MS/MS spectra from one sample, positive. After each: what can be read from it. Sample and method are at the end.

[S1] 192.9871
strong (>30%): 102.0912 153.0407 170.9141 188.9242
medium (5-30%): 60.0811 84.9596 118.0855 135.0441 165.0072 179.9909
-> No formula scored well. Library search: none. Eluted at 20 s.

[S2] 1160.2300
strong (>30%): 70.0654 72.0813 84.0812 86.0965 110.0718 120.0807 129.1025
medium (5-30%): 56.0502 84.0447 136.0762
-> Fragments with one fitting formula: 136.0762 C8H10NO+, 129.1025 C6H13N2O+, 120.0807 C8H10N+, 86.0965 C5H12N+, 84.0812 C5H10N+, 84.0447 C4H6NO+, 72.0813 C4H10N+, 70.0654 C4H8N+. Often a marker: 136.0762 (tyrosine immonium), 120.0807 (phenylalanine immonium), 86.0965 (leucine or isoleucine immonium); isomers are possible. No formula scored well. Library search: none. Eluted at 273 s.

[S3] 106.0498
strong (>30%): 60.0448 [C2H6NO+ (loss of CH2O2)] 64.9275 79.0543
medium (5-30%): 56.9650 57.9879 64.9548 65.0391 88.0393 [C3H6NO2+ (loss of H2O)] 91.0541 103.0540
-> [M+H]+ of C3H7NO3, probably SERINE, NC(CO)C(=O)O. Class: Carboxylic acids and derivatives. A better scan would help confirm this. Confidence 0.77. Eluted at 428 s.
Candidates for C3H7NO3 [M+H]+, with the chance of each: SERINE, NC(CO)C(=O)O 77% | not listed 23%

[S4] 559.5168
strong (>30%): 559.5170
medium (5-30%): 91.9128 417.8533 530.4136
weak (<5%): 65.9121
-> Composition C34H68N2NaO2+; not identified further. This ion alone may not settle the call. Eluted at 694 s.

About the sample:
Species: Mus musculus
MS platform: Q Exactive
Preparation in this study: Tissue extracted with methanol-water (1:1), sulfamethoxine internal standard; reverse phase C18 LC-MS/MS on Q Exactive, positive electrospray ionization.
Run details: method: C18 reverse phase, positive ESI, Q Exactive; material: uterus; sex: female; extract: methanol-water (1:1)
Study: ABX 3D Mouse Plates 17-21
Accession: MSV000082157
